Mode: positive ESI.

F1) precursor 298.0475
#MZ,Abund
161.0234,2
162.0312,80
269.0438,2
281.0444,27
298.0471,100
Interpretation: Candidate ion formulas, none certain: C12H13NO6P+ 0.13. Retention 2.1 min.

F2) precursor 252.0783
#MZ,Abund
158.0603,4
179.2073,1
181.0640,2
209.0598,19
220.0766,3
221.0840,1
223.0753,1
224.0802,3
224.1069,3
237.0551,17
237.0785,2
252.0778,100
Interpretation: Ion formula probably C13H15ClNO2+. Estimated probability 0.51. Retention 2.3 min.
Fragment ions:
  158.0603 C10H8NO+ loss of C3H7ClO
  209.0598 C11H12ClNO+•
  237.0551 C12H12ClNO2+•
  252.0778 C13H15ClNO2+ precursor

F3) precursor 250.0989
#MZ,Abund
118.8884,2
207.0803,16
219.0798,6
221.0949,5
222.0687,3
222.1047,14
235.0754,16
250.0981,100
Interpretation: Candidate ion formulas, none certain: C14H17ClNO+ 0.61; C13H17NO2P+ 0.38. Top candidate: [M+H]+ of C14H16ClNO. If C14H17ClNO+: main product ions: 222.1047 C13H17ClN+, 222.0687 C12H13ClNO+. Losses from the precursor: CO to 222.1047, C2H4 to 222.0687. Retention 2.3 min.

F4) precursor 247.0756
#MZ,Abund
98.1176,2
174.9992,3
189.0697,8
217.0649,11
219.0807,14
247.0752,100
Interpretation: Ion C17H11O2+, likely [M+H]+ of C17H10O2; structure open. Estimated probability 0.87. Retention 2.3 min.
Candidates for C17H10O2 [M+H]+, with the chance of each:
  4H-cyclopenta[a]phenanthrene-3,17-dione, O=C1C=Cc2c(ccc3c4c(ccc23)C(=O)C=C4)C1, p=0.07
  C1=Cc2oc3c4c(ccc(c24)C1)-c1ccccc1O3, p=0.03
  2H-benzo[b]phenalene-1,7-dione, O=C1CC=c2cccc3c2=C1c1ccccc1C3=O, p=0.03
  something else, p=0.87
Fragment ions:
  189.0697 C15H9+ loss of C2H2O2
  217.0649 C16H9O+ loss of CH2O
  219.0807 C16H11O+ loss of CO
  247.0752 C17H11O2+ precursor

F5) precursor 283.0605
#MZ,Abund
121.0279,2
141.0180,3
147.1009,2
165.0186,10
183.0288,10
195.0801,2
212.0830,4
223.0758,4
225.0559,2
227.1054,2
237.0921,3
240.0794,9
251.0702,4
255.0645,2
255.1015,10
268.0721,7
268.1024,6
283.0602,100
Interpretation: Ion formula probably C16H11O5+. Retention 3.1 min.

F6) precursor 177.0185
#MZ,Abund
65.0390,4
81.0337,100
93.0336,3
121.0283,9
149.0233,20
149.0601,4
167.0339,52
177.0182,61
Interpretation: Ion formula probably C9H5O4+. Retention 3.8 min.

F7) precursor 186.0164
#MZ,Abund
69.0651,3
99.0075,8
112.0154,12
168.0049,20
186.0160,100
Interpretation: Ion formula probably C8H5NNaO3+. Estimated probability 0.61. Retention 4.9 min.
Fragment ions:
  99.0075 C4H3O3+ loss of C4H2NNa
  186.0160 C8H5NNaO3+ precursor

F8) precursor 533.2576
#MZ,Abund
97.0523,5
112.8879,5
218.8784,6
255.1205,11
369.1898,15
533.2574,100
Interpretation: Ion formula probably C23H42NaO12+. Retention 6.5 min.

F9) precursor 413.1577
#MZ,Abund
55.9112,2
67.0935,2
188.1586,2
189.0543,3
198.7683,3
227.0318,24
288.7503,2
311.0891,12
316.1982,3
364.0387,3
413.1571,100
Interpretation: Ion C21H26NaO7+, likely [M+Na]+ of C21H26O7; structure open. Another ion of the same compound would help confirm this. Estimated probability 0.77. Retention 6.6 min.
Fragment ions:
  189.0543 C11H9O3+
  227.0318 C11H8NaO4+ loss of C10H18O3
  311.0891 C16H16NaO5+ loss of C5H10O2
  413.1571 C21H26NaO7+ precursor

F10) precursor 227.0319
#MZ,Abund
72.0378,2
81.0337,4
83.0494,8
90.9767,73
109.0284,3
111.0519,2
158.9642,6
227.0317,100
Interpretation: Low-mass fragments fit 83.0494 C5H7O+, 81.0337 C5H5O+. Retention 6.6 min.

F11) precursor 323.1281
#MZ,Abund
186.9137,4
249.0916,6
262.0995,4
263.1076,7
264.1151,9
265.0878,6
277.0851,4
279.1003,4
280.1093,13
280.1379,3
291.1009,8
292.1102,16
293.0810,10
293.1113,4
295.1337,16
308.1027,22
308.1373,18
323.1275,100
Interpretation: Ion formula C20H19O4+; adduct and structure open. Estimated probability 1.00. Retention 7.7 min.
Fragment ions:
  249.0916 C17H13O2+ loss of C3H6O2
  262.0995 C18H14O2+•
  264.1151 C18H16O2+•
  277.0851 C18H13O3+ loss of C2H6O
  280.1093 C18H16O3+•
  291.1009 C19H15O3+ loss of CH4O
  292.1102 C19H16O3+•
  293.0810 C18H13O4+ loss of C2H6
  295.1337 C19H19O3+ loss of CO
  323.1275 C20H19O4+ precursor

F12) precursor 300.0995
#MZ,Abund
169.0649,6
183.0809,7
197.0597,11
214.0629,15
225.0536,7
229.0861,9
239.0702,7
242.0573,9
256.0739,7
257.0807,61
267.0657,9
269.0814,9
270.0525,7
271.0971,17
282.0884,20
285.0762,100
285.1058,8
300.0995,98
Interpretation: Ion C18H15NNaO2+, likely [M+Na]+ of C18H15NO2; structure open. Estimated probability 0.75. Retention 7.7 min.
Fragment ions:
  169.0649 C12H9O+ loss of C6H6NNaO
  183.0809 C13H11O+ loss of C5H4NNaO
  197.0597 C13H9O2+ loss of C5H6NNa
  214.0629 C14H9NNa+ loss of C4H6O2
  242.0573 C15H9NNaO+ loss of C3H6O
  256.0739 C16H11NNaO+ loss of C2H4O
  257.0807 C16H12NNaO+•
  270.0525 C16H9NNaO2+ loss of C2H6
  271.0971 C17H14NNaO+•
  282.0884 C18H13NNaO+ loss of H2O
  285.0762 C17H12NNaO2+•
  300.0995 C18H15NNaO2+ precursor

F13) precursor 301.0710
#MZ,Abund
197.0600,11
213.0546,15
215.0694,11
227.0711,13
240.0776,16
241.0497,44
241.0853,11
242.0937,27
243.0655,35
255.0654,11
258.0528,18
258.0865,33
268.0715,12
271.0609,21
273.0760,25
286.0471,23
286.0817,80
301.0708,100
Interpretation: Ion formula C16H13O6+; adduct and structure open. Estimated probability 0.99. Retention 7.7 min.
Fragment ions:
  197.0600 C13H9O2+ loss of C3H4O4
  213.0546 C13H9O3+ loss of C3H4O3
  215.0694 C13H11O3+ loss of C3H2O3
  227.0711 C14H11O3+ loss of C2H2O3
  240.0776 C15H12O3+•
  241.0497 C14H9O4+ loss of C2H4O2
  243.0655 C14H11O4+ loss of C2H2O2
  255.0654 C15H11O4+ loss of CH2O2
  258.0528 C14H10O5+•
  271.0609 C15H11O5+ loss of CH2O
  273.0760 C15H13O5+ loss of CO
  286.0471 C15H10O6+•
  301.0708 C16H13O6+ precursor

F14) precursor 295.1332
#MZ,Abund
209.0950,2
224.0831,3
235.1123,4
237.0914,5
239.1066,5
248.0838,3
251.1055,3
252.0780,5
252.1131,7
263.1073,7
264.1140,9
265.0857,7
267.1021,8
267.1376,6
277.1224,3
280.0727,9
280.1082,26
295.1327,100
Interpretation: Ion formula C19H19O3+; adduct and structure open. Estimated probability 1.00. Retention 7.7 min.
Fragment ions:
  224.0831 C15H12O2+•
  235.1123 C17H15O+ loss of C2H4O2
  237.0914 C16H13O2+ loss of C3H6O
  239.1066 C16H15O2+ loss of C3H4O
  248.0838 C17H12O2+•
  252.0780 C16H12O3+•
  263.1073 C18H15O2+ loss of CH4O
  264.1140 C18H16O2+•
  265.0857 C17H13O3+ loss of C2H6
  267.1021 C17H15O3+ loss of C2H4
  267.1376 C18H19O2+ loss of CO
  277.1224 C19H17O2+ loss of H2O
  295.1327 C19H19O3+ precursor

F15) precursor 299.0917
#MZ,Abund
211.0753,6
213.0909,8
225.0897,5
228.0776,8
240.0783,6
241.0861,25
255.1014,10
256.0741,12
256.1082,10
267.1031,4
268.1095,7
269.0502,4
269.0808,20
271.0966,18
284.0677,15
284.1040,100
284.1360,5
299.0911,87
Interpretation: Ion formula C17H15O5+; adduct and structure open. Retention 7.7 min.

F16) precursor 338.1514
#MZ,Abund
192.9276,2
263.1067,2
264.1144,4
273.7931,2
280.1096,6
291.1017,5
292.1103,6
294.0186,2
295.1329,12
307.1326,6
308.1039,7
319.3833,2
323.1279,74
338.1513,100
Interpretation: Candidate ion formulas, none certain: C16H21FN3O4+ 0.82; C18H25ClNO3+ 0.11. Top candidate: [M+H]+ of C16H20FN3O4. If C16H21FN3O4+: fragments: 308.1039 C14H15FN3O4+, 280.1096 C13H15FN3O3+, 264.1144 C13H15FN3O2+. Retention 7.8 min.

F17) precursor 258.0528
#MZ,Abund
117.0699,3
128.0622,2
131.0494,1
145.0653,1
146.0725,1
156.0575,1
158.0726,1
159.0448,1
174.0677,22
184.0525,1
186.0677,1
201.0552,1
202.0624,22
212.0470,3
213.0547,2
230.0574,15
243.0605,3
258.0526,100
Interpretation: Candidate ion formulas, none certain: C10H13NO5P+ 0.52; C11H13ClNO4+ 0.38. Top candidate: [M+H]+ of C10H12NO5P. If C10H13NO5P+: fragment formulas: 230.0574 C9H13NO4P+, 212.0470 C9H11NO3P+, 202.0624 C8H13NO3P+, 159.0448 C10H7O2+, 131.0494 C9H7O+, 117.0699 C9H9+. Losses from the precursor: CO to 230.0574, CH2O2 to 212.0470. Retention 8.0 min.

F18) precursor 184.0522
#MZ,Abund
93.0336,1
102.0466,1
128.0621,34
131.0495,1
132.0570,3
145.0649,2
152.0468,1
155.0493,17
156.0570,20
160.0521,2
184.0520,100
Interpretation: Ion formula probably C8H11NO2P+. Estimated probability 0.63. Retention 10.1 min.
Candidates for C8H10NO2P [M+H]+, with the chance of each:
  4-dimethylphosphorylpyridine-2-carbaldehyde, CP(C)(=O)c1ccnc(C=O)c1, p=0.06
  2-dimethylphosphorylpyridine-4-carbaldehyde, CP(C)(=O)c1cc(C=O)ccn1, p=0.05
  something else, p=0.89

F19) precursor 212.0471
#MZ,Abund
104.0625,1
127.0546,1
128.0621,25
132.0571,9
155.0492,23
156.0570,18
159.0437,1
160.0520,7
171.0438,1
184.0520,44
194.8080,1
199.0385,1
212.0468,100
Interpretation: Candidate ion formulas, none certain: C10H11ClNO2+ 0.69; C9H11NO3P+ 0.09. Top candidate: [M+H]+ of C10H10ClNO2. If C10H11ClNO2+: peaks explained: 184.0520 C9H11ClNO+, 156.0570 C8H11ClN+. Losses from the precursor: CO to 184.0520. Retention 10.1 min.

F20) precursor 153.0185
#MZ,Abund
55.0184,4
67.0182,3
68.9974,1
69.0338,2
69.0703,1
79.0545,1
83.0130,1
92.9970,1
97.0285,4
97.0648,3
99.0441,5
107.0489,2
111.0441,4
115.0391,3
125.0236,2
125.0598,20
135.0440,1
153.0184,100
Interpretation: Ion C7H5O4+, likely [M+H]+ of C7H4O4; structure open. Retention 10.6 min.

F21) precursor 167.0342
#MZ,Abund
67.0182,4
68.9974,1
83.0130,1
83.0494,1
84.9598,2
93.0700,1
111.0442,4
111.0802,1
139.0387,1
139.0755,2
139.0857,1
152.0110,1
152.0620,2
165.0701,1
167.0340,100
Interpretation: Ion formula probably C8H7O4+. Estimated probability 0.73. Retention 10.6 min.
Candidates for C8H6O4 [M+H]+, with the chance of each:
  4,6-dihydroxybenzofuran-3(2H)-one, O=C1COc2cc(O)cc(O)c21, p=0.12
  something else, p=0.88
Fragment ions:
  67.0182 C4H3O+ loss of C4H4O3
  68.9974 C3HO2+ loss of C5H6O2
  83.0130 C4H3O2+ loss of C4H4O2
  83.0494 C5H7O+ loss of C3O3
  111.0442 C6H7O2+ loss of C2O2
  139.0387 C7H7O3+ loss of CO
  152.0110 C7H4O4+•
  167.0340 C8H7O4+ precursor

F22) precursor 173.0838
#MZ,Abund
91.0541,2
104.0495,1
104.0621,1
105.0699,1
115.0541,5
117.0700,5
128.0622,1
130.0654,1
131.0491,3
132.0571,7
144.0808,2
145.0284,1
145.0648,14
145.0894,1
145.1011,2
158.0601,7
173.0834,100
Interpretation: Low-mass fragments fit 144.0808 C10H10N+, 130.0654 C9H8N+, 117.0700 C9H9+, 115.0541 C9H7+, 105.0699 C8H9+. Retention 11.0 min.

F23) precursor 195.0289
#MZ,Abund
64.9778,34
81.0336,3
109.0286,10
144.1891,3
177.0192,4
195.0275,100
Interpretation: Ion formula C9H7O5+; adduct and structure open. Another ion of the same compound would help confirm this. Retention 12.2 min.

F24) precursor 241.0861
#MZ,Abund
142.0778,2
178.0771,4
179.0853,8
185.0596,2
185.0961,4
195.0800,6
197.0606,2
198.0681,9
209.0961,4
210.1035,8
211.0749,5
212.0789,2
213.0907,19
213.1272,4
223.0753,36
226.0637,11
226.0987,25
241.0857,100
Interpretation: Ion C15H13O3+, likely [M+H]+ of C15H12O3; structure open. Estimated probability 0.90. Retention 12.5 min.
Fragment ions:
  178.0771 C14H10+•
  179.0853 C14H11+ loss of CH2O3
  185.0596 C12H9O2+ loss of C3H4O
  185.0961 C13H13O+ loss of C2O2
  195.0800 C14H11O+ loss of CH2O2
  197.0606 C13H9O2+ loss of C2H4O
  198.0681 C13H10O2+•
  211.0749 C14H11O2+ loss of CH2O
  213.0907 C14H13O2+ loss of CO
  223.0753 C15H11O2+ loss of H2O
  241.0857 C15H13O3+ precursor

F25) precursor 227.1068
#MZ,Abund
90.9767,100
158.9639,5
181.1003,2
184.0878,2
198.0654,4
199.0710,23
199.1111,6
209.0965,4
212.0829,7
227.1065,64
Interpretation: Ion formula C15H15O2+; adduct and structure open. Some main peaks are unassigned, so the spectrum may be mixed. Retention 12.6 min.

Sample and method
Instrument: Q Exactive
Method: ddMS2 collision energy 60 eV with in-source fragmentation
Run type: standard
Material: NIH natural products library pooled plates 8, 10, 18, 20, 28
Title: IIN - Benchmarking dataset - NIH Natural Products - Dilutions and in-source fragmentation experiments
Accession: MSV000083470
